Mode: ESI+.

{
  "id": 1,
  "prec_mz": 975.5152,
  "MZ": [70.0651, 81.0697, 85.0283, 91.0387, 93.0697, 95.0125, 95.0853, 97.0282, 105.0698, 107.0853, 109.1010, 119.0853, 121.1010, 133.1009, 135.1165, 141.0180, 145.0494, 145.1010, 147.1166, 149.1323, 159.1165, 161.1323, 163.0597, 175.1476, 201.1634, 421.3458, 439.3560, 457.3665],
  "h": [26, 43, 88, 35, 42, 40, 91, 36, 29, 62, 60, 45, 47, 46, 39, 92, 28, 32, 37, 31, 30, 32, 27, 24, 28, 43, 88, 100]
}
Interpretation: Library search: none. Formula: undetermined. Fragments with one fitting formula: 161.1323 C12H17+, 159.1165 C12H15+, 149.1323 C11H17+, 147.1166 C11H15+, 145.1010 C11H13+, 145.0494 C6H9O4+, 135.1165 C10H15+, 133.1009 C10H13+, 121.1010 C9H13+, 119.0853 C9H11+, 109.1010 C8H13+, 107.0853 C8H11+, 105.0698 C8H9+, 97.0282 C5H5O2+, 95.0853 C7H11+, 95.0125 C5H3O2+, 93.0697 C7H9+, 91.0387 C3H7O3+, 85.0283 C4H5O2+, 81.0697 C6H9+, 70.0651 C4H8N+. Possible markers: 70.0651 (proline immonium). CE 27.5.

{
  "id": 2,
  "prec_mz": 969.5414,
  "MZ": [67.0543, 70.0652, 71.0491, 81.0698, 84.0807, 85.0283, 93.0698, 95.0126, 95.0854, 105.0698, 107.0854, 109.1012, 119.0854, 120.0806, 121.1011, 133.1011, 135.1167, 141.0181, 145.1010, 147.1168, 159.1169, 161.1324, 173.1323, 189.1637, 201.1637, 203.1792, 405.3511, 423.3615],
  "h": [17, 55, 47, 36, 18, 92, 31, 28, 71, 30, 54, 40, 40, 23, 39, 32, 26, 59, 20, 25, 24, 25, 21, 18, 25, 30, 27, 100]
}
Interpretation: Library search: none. Formula: undetermined. Fragments with one fitting formula: 173.1323 C13H17+, 161.1324 C12H17+, 159.1169 C12H15+, 147.1168 C11H15+, 145.1010 C11H13+, 141.0181 C6H5O4+, 135.1167 C10H15+, 133.1011 C10H13+, 121.1011 C9H13+, 120.0806 C8H10N+, 119.0854 C9H11+, 109.1012 C8H13+, 107.0854 C8H11+, 105.0698 C8H9+, 95.0854 C7H11+, 95.0126 C5H3O2+, 93.0698 C7H9+, 85.0283 C4H5O2+, 84.0807 C5H10N+, 81.0698 C6H9+, 71.0491 C4H7O+, 70.0652 C4H8N+, 67.0543 C5H7+. Possible markers: 120.0806 (phenylalanine immonium), 84.0807 (lysine or pipecolate immonium), 70.0652 (proline immonium). CE 27.5.

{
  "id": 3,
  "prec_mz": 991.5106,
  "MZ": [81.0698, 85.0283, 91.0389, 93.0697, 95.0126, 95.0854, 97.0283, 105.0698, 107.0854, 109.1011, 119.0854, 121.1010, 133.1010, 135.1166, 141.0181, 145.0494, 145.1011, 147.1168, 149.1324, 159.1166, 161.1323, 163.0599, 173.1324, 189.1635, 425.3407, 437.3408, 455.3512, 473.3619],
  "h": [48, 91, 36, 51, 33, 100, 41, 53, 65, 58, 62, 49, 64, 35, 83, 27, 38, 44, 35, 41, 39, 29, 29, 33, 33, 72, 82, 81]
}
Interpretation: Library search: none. Formula: undetermined. Fragments with one fitting formula: 173.1324 C13H17+, 163.0599 C6H11O5+, 161.1323 C12H17+, 159.1166 C12H15+, 149.1324 C11H17+, 147.1168 C11H15+, 145.1011 C11H13+, 145.0494 C6H9O4+, 141.0181 C6H5O4+, 135.1166 C10H15+, 133.1010 C10H13+, 121.1010 C9H13+, 119.0854 C9H11+, 109.1011 C8H13+, 107.0854 C8H11+, 105.0698 C8H9+, 97.0283 C5H5O2+, 95.0854 C7H11+, 95.0126 C5H3O2+, 93.0697 C7H9+, 91.0389 C3H7O3+, 85.0283 C4H5O2+, 81.0698 C6H9+. Possible markers: 163.0599 (hexose oxonium). CE 27.5.

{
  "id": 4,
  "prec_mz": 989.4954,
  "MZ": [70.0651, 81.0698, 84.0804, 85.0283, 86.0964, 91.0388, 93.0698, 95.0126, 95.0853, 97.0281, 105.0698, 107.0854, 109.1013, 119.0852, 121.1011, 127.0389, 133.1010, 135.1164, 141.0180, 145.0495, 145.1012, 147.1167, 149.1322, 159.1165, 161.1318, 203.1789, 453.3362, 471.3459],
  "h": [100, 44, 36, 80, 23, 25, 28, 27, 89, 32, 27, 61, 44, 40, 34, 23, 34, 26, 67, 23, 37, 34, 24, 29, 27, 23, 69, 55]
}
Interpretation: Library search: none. Formula: undetermined. Fragments with one fitting formula: 161.1318 C12H17+, 159.1165 C12H15+, 149.1322 C11H17+, 147.1167 C11H15+, 145.1012 C11H13+, 145.0495 C6H9O4+, 141.0180 C6H5O4+, 135.1164 C10H15+, 133.1010 C10H13+, 127.0389 C6H7O3+, 121.1011 C9H13+, 119.0852 C9H11+, 109.1013 C8H13+, 107.0854 C8H11+, 105.0698 C8H9+, 97.0281 C5H5O2+, 95.0853 C7H11+, 95.0126 C5H3O2+, 93.0698 C7H9+, 91.0388 C3H7O3+, 86.0964 C5H12N+, 85.0283 C4H5O2+, 84.0804 C5H10N+, 81.0698 C6H9+, 70.0651 C4H8N+. Possible markers: 86.0964 (leucine or isoleucine immonium), 84.0804 (lysine or pipecolate immonium), 70.0651 (proline immonium). CE 27.5.

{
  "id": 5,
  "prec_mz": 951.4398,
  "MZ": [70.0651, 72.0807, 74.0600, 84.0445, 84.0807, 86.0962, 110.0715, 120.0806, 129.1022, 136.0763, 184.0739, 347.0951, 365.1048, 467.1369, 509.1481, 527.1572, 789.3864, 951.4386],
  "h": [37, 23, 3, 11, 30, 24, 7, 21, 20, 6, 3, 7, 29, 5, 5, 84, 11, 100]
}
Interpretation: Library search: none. Formula: undetermined. Losses from the precursor: C6H10O5 to 789.3864. Fragments with one fitting formula: 129.1022 C6H13N2O+, 120.0806 C8H10N+, 86.0962 C5H12N+, 84.0807 C5H10N+, 84.0445 C4H6NO+, 72.0807 C4H10N+, 70.0651 C4H8N+. Possible markers: 120.0806 (phenylalanine immonium), 84.0807 (lysine or pipecolate immonium), 70.0651 (proline immonium). CE 27.5.

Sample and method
Study organism: Glycine max
Acquired on: Q Exactive
Project: Reference metabolome of Glycine max, several tissues, redundant spectra removed
